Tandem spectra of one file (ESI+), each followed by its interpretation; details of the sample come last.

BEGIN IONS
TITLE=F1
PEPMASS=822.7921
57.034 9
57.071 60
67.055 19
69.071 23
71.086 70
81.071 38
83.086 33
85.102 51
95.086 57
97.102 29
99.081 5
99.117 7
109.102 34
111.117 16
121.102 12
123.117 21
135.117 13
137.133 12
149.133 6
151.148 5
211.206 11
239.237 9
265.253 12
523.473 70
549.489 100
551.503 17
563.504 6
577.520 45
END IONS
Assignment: Main product ions: 523.473 C33H63O4+, 71.086 C5H11+. Ion formula probably C52H104NO5+. The spectrum may be mixed. Retention time: 22.5 min. Energy setting: 27.5.

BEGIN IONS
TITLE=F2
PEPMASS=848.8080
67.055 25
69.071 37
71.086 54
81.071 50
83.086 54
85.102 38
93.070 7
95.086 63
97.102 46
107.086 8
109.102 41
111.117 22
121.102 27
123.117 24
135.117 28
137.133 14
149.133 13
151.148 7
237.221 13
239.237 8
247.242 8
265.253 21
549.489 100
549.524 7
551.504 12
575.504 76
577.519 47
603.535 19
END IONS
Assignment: Ion formula probably C54H106NO5+. The spectrum may be mixed. Retention time: 22.5 min. Energy setting: 27.5.

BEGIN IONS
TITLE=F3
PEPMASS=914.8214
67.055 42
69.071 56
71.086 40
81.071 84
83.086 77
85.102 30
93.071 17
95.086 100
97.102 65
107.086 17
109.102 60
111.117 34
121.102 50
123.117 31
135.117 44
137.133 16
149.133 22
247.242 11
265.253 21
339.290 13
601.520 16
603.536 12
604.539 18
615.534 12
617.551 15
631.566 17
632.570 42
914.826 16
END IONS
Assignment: Assigned ions: 109.102 C8H13+, 97.102 C7H13+, 95.086 C7H11+, 83.086 C6H11+, 81.071 C6H9+, 69.071 C5H9+. Ion formula probably C58H108NO6+. Retention time: 22.4 min. Energy setting: 27.5.

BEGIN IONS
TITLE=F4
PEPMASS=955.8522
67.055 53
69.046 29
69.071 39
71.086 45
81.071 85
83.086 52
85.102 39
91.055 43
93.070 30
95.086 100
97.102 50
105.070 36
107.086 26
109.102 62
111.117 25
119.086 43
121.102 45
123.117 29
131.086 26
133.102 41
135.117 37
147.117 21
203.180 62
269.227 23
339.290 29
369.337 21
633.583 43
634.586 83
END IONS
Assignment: Ion formula probably C61H112NO6+. Retention time: 22.5 min. Energy setting: 27.5.

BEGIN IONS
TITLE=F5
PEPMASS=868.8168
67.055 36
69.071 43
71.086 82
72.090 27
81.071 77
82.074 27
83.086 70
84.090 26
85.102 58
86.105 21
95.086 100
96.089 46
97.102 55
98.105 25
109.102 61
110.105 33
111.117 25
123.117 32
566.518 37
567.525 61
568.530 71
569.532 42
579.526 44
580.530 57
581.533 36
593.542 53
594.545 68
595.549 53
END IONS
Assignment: Ion formula probably C57H106NO4+. This ion alone may not settle the call. Retention time: 22.3 min. Energy setting: 27.5.

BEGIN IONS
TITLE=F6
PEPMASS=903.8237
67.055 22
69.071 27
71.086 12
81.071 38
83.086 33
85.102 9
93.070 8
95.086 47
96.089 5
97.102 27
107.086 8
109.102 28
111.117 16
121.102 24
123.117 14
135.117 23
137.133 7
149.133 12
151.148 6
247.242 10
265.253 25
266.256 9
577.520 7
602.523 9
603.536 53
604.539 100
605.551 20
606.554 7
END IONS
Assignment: Ion formula probably C57H108NO6+. What was isolated is the M+1 isotope of that ion. Retention time: 22.5 min. Energy setting: 27.5.

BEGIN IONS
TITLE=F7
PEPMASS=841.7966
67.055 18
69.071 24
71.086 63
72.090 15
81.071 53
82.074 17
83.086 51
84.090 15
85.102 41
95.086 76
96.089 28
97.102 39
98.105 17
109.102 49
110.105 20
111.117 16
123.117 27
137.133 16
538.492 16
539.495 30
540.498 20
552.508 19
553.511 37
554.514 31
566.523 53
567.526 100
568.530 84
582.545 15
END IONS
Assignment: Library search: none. No confident formula. Fragments with one fitting formula: 109.102 C8H13+, 95.086 C7H11+, 83.086 C6H11+, 81.071 C6H9+, 71.086 C5H11+. Retention time: 22.2 min. Energy setting: 27.5.

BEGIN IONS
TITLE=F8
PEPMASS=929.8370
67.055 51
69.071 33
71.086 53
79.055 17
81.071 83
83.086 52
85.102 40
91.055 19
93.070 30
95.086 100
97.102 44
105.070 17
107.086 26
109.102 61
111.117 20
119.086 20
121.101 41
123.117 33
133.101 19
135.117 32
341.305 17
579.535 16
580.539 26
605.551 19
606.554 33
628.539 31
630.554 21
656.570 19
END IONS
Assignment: Ion formula probably C59H110NO6+. Retention time: 22.3 min. Energy setting: 27.5.

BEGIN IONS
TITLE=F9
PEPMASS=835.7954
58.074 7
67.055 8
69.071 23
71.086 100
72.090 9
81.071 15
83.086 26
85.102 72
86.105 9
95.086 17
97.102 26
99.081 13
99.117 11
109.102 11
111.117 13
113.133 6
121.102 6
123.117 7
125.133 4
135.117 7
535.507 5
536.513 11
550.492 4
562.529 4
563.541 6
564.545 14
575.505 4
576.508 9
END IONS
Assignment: Ion formula probably C53H104NO5+. Retention time: 22.2 min. Energy setting: 27.5.

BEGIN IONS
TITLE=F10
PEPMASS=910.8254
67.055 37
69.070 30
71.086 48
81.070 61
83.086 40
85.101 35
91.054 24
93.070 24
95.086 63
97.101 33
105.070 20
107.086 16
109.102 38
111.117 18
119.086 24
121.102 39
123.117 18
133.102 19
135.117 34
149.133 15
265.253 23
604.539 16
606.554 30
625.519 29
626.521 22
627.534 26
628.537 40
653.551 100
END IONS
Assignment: Main product ions: 653.551 C43H73O4+, 95.086 C7H11+. Ion formula probably C59H108NO5+. Retention time: 22.3 min. Energy setting: 27.5.

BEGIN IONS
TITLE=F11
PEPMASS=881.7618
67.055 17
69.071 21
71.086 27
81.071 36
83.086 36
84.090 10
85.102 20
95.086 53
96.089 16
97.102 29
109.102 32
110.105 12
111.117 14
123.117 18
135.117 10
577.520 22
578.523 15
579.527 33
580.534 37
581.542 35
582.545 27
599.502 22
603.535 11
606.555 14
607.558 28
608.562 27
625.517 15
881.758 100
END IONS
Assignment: Fragments: 95.086 C7H11+, 83.086 C6H11+, 81.071 C6H9+. Likely formula C55H102O6 ([M+Na]+, ion C55H102NaO6+). Likely class: Glycerolipids. The spectrum may be mixed. Retention time: 22.5 min. Energy setting: 27.5.

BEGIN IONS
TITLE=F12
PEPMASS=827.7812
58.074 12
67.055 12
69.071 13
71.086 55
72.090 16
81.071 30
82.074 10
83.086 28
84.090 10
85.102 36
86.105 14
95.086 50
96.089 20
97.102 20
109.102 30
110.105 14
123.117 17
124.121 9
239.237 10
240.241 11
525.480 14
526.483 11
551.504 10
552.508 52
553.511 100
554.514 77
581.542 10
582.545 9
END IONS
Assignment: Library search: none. No confident formula. Fragments with one fitting formula: 109.102 C8H13+, 95.086 C7H11+, 85.102 C6H13+, 81.071 C6H9+, 71.086 C5H11+. Retention time: 22.2 min. Energy setting: 27.5.

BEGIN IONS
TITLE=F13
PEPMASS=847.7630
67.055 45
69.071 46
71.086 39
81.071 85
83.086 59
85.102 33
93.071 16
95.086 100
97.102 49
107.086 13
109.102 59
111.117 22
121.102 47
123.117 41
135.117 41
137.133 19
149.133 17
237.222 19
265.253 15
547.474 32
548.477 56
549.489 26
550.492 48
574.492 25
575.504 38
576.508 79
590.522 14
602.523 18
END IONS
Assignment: Ion formula probably C53H100NO6+. Retention time: 22.5 min. Energy setting: 27.5.

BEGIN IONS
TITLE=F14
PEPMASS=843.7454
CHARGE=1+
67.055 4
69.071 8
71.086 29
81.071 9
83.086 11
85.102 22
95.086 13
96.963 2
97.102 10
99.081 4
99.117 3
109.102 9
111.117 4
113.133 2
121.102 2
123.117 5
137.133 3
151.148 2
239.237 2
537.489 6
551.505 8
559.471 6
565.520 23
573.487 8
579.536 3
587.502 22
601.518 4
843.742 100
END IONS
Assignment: Assigned ions: 85.102 C6H13+, 71.086 C5H11+. Ion formula probably C52H100NaO6+. Retention time: 22.2 min. Energy setting: 27.5.

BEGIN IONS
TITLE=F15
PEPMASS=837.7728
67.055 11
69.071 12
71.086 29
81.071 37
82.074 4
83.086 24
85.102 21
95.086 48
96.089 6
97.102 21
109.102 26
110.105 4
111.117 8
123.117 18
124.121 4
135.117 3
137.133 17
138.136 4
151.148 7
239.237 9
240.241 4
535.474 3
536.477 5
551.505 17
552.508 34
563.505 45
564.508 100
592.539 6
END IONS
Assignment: The ion is C52H102NO6+. What was isolated is the M+1 isotope of that ion. Retention time: 22.2 min. Energy setting: 27.5.

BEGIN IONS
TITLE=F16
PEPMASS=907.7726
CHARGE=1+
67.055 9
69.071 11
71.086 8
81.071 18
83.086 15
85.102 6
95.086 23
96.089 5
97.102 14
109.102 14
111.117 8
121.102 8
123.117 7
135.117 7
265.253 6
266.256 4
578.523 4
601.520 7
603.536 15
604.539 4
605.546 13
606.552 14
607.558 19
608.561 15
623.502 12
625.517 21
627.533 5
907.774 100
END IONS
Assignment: Peaks explained: 625.517 C39H70NaO4+, 95.086 C7H11+, 83.086 C6H11+, 81.071 C6H9+. Likely formula C57H104O6 ([M+Na]+, ion C57H104NaO6+). Retention time: 22.2 min. Energy setting: 27.5.

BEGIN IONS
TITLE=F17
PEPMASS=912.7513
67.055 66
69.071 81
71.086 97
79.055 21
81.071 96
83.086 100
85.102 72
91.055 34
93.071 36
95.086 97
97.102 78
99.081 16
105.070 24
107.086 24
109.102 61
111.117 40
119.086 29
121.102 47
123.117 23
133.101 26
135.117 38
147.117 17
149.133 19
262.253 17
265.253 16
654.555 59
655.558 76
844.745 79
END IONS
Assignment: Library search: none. No confident formula. Fragments with one fitting formula: 95.086 C7H11+, 83.086 C6H11+, 81.071 C6H9+, 71.086 C5H11+, 69.071 C5H9+. Retention time: 22.2 min. Energy setting: 27.5.

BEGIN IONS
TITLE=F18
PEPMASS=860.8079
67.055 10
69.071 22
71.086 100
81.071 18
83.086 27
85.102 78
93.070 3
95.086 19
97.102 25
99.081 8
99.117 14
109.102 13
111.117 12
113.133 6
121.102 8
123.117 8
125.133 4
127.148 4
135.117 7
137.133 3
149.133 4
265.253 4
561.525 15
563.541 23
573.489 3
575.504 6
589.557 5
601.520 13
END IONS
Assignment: Main product ions: 97.102 C7H13+, 85.102 C6H13+, 83.086 C6H11+, 71.086 C5H11+. Likely formula C55H102O5 ([M+NH4]+, ion C55H106NO5+). Likely class: Glycerolipids. Retention time: 22.2 min. Energy setting: 27.5.

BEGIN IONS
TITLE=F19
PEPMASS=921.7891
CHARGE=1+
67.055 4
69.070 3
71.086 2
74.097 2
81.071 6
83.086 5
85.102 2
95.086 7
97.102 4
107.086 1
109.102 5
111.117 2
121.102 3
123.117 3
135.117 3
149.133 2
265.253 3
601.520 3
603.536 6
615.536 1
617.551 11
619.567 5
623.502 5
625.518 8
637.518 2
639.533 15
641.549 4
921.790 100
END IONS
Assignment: Main product ions: 639.533 C40H72NaO4+, 625.518 C39H70NaO4+, 95.086 C7H11+. Ion formula probably C58H106NaO6+. Retention time: 22.2 min. Energy setting: 27.5.

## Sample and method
Organism or sample type: Homo sapiens
Acquired on: Thermo Q Exactive Orbitrap
This injection: extract: hexane phase (neutral lipids); clinical group: healthy; material: adipose tissue; sample source: Gluteal WAT; chromatography: Reversed phase; Thermo Accucore C18 (150 x 2.1mm,2.6um)
Title: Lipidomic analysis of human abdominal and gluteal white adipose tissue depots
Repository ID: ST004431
